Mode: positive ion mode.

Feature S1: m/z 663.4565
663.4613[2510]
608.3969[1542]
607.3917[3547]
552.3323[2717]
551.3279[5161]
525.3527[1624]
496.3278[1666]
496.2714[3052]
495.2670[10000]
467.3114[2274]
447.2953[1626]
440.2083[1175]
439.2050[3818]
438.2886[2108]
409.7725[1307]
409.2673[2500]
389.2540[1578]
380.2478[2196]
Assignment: Tentatively Tris(2,4-di-tert-butylphenyl)phosphate, CC(C)(C)c1ccc(OP(=O)(Oc2ccc(C(C)(C)C)cc2C(C)(C)C)Oc2ccc(C(C)(C)C)cc2C(C)(C)C)c(C(C)(C)C)c1 (C42H63O4P, [M+H]+). It comes off at 11.4 min.
Structure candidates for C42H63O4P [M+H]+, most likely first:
- Tris(2,4-di-tert-butylphenyl)phosphate, CC(C)(C)c1ccc(OP(=O)(Oc2ccc(C(C)(C)C)cc2C(C)(C)C)Oc2ccc(C(C)(C)C)cc2C(C)(C)C)c(C(C)(C)C)c1 50%
- tris(2,5-ditert-butylphenyl) phosphate, CC(C)(C)c1ccc(C(C)(C)C)c(OP(=O)(Oc2cc(C(C)(C)C)ccc2C(C)(C)C)Oc2cc(C(C)(C)C)ccc2C(C)(C)C)c1 5%
- tris(2,6-ditert-butylphenyl) phosphate, CC(C)(C)c1cccc(C(C)(C)C)c1OP(=O)(Oc1c(C(C)(C)C)cccc1C(C)(C)C)Oc1c(C(C)(C)C)cccc1C(C)(C)C 5%
- tris(3,4-ditert-butylphenyl) phosphate, CC(C)(C)c1ccc(OP(=O)(Oc2ccc(C(C)(C)C)c(C(C)(C)C)c2)Oc2ccc(C(C)(C)C)c(C(C)(C)C)c2)cc1C(C)(C)C 5%
- tris(3,5-ditert-butylphenyl) phosphate, CC(C)(C)c1cc(OP(=O)(Oc2cc(C(C)(C)C)cc(C(C)(C)C)c2)Oc2cc(C(C)(C)C)cc(C(C)(C)C)c2)cc(C(C)(C)C)c1 4%
- something else 31%
Assigned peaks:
- 439.2050 C26H32O4P+
- 495.2670 C30H40O4P+
- 525.3527 C33H50O3P+
- 551.3279 C34H48O4P+
- 607.3917 C38H56O4P+
- 663.4613 C42H64O4P+ (precursor)

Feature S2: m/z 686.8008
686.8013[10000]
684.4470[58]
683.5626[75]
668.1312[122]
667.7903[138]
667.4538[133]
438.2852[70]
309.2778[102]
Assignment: Reads as inorganic or metal-containing ion. This scan alone may not settle the call. It comes off at 11.6 min.

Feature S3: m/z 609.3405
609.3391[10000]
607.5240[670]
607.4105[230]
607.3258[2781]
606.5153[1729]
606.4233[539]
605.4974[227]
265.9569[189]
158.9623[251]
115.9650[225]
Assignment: Best ion formula, uncertain: C34H50NaO8+. This scan alone may not settle the call. It comes off at 11.8 min.

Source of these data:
Organism: Homo sapiens
Acquired on: maXis
Run details: treatment: after probiotic supplement; method: C18 RP-UHPLC, positive, Bruker maXis Impact; clinical group: pregnant; material: rectal swab
Project: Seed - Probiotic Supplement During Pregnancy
